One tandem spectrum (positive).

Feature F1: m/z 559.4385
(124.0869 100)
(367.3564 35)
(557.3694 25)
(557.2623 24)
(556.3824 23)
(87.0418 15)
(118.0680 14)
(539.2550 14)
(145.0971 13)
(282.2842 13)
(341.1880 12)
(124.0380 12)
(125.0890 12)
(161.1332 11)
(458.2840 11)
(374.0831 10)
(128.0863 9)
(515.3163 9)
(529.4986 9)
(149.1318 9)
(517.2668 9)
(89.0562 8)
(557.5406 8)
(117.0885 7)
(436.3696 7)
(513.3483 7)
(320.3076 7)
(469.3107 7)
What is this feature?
Best ion formula, uncertain: C35H59O5+. This scan alone may not settle the call. RT = 548 s

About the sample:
Species: Homo sapiens
Instrument: maXis
Preparation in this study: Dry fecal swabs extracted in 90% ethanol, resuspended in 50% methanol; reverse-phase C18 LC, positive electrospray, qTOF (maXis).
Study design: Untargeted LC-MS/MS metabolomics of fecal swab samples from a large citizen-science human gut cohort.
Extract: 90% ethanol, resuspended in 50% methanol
Clinical group: unhealthy (not otherwise specified)
Material: feces
Study: AmericanGut3K dataset
